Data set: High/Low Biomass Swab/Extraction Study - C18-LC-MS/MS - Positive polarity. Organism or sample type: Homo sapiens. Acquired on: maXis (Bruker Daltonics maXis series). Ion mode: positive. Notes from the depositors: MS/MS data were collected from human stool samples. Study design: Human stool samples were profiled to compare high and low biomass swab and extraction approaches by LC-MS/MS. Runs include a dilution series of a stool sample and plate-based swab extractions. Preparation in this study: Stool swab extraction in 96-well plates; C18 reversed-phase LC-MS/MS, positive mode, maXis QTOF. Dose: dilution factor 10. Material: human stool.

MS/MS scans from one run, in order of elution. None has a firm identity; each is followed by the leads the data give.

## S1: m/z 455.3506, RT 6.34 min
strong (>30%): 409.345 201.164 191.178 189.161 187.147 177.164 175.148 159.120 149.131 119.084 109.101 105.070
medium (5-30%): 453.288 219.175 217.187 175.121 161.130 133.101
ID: The ion is C30H47O3+.

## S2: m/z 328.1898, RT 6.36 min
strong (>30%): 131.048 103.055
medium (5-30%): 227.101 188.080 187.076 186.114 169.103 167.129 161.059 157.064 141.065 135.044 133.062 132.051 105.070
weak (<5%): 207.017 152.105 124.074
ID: The ion is C20H26NO3+. Likely class: Benzodioxoles. A better scan would help confirm this.
Peak formulas, by exact mass: m/z 105.070 C8H9+; m/z 131.048 C9H7O+; m/z 135.044 C8H7O2+; m/z 157.064 C11H9O+; m/z 161.059 C10H9O2+

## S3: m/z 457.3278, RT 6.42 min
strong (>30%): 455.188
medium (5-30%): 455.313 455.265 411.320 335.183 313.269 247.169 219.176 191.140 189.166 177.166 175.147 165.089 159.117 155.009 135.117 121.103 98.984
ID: Ion formula probably C29H45O4+. A better scan would help confirm this. Much of the strong signal is not assigned to this ion.

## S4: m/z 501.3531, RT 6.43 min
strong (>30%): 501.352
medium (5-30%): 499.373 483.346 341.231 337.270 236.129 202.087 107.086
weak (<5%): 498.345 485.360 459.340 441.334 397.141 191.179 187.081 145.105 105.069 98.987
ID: Low-mass fragments fit 107.086 C8H11+, 105.069 C8H9+. Formula: undetermined. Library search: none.

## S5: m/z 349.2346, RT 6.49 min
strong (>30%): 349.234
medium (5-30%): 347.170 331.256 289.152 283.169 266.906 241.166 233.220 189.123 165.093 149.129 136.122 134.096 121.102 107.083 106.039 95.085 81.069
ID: The ion is C19H34NaO4+. Another ion of the same compound would help confirm this.

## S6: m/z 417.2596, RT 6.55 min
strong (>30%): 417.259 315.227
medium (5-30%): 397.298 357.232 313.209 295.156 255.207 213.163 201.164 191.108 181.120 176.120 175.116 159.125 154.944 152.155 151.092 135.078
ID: Ion formula probably C23H38NaO5+.

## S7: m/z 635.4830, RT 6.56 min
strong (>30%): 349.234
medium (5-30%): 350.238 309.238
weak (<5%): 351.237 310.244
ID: Formula candidates: C33H67N2O9+, score 0.26. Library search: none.

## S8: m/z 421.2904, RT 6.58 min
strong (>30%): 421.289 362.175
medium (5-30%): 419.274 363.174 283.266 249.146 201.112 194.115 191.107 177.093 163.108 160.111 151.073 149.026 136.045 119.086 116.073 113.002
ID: Low-mass fragments fit 160.111 C11H14N+, 119.086 C9H11+. Formula: undetermined. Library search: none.

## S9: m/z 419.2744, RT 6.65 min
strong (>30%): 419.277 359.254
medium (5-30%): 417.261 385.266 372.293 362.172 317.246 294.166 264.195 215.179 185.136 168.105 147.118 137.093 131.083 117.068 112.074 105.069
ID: Ion formula probably C23H40NaO5+. A better scan would help confirm this.

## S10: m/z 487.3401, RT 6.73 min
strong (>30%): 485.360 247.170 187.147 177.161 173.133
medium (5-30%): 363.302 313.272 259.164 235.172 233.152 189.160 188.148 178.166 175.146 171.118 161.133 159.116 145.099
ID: Ion formula probably C30H47O5+. Another ion of the same compound would help confirm this.

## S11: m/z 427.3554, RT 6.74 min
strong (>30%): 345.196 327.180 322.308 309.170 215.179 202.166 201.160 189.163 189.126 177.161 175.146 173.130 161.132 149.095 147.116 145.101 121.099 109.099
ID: The ion is C29H47O2+. Much of the strong signal is not assigned to this ion.

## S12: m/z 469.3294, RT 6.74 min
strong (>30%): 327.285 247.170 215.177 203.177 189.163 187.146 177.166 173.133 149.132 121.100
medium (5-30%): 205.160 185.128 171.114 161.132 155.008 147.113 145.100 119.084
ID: The ion is C30H45O4+.

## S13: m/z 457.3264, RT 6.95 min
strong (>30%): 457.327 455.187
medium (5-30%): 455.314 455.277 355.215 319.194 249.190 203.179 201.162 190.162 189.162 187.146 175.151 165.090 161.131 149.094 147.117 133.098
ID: Low-mass fragments fit 161.131 C12H17+, 147.117 C11H15+. Formula: undetermined. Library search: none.

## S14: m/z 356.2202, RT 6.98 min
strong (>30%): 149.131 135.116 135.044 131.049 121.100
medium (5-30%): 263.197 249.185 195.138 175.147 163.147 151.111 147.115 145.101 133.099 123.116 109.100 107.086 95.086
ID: Ion formula probably C22H30NO3+.
Peak formulas, by exact mass: m/z 95.086 C7H11+; m/z 107.086 C8H11+; m/z 109.100 C8H13+; m/z 121.100 C9H13+; m/z 123.116 C9H15+; m/z 131.049 C9H7O+; m/z 135.044 C8H7O2+; m/z 135.116 C10H15+; m/z 145.101 C11H13+; m/z 149.131 C11H17+; m/z 151.111 C10H15O+; m/z 163.147 C12H19+; m/z 175.147 C13H19+; m/z 195.138 C12H19O2+; m/z 249.185 C16H25O2+

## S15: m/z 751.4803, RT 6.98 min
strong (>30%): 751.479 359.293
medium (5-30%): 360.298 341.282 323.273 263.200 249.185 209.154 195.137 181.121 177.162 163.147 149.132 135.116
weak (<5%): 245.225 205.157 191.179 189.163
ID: Low-mass fragments fit 163.147 C12H19+, 149.132 C11H17+, 135.116 C10H15+. Formula: undetermined. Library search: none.
